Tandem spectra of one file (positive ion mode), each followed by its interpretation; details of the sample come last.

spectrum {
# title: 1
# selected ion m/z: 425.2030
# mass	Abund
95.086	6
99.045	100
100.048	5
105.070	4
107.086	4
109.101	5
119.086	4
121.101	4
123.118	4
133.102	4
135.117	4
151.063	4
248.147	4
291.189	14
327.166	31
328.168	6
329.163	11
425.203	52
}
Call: Small ions: 95.086 C7H11+. Candidate ion formulas, none certain: C19H29N4O7+ (92% of fragment height). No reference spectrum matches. Observed at 11.8 min.

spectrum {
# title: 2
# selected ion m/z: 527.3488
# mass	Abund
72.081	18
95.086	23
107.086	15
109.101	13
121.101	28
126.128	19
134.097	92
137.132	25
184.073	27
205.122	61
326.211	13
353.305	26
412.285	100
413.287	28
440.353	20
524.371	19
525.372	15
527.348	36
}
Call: Small ions: 134.097 C9H12N+, 126.128 C8H16N+, 109.101 C8H13+, 107.086 C8H11+, 95.086 C7H11+, 72.081 C4H10N+. Candidate ion formulas, none certain: C31H47N2O5+ (87% of fragment height). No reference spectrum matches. Observed at 11.8 min.

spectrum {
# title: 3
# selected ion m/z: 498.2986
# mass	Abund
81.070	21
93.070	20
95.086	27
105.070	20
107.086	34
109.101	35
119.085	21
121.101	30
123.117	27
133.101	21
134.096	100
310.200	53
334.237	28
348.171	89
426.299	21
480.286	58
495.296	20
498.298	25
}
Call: Precursor loses H2O to 480.286. Candidate ion formulas, none certain: C26H45NO6P+ (92% of fragment height); C33H40NO3+ (86% of fragment height); C25H44N3O5S+ (92% of fragment height). If right, neutral C26H44NO6P, [M+H]+. Under C26H45NO6P+: peaks explained: 480.286 C26H43NO5P+, 334.237 C20H32NO3+, 134.096 C9H12N+, 119.085 C9H11+, 109.101 C8H13+, 107.086 C8H11+, 105.070 C8H9+, 95.086 C7H11+, 93.070 C7H9+, 81.070 C6H9+. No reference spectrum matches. Observed at 11.8 min.

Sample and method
Organism: Tethya (sponge)
Extract: dichloromethane-methanol (1:1)
Setting: Solomon Islands
Method: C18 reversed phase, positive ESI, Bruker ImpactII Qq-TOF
Material: frozen sponge tissue
Study: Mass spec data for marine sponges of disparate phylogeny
Keywords: Marine sponge, Natural products
Accession: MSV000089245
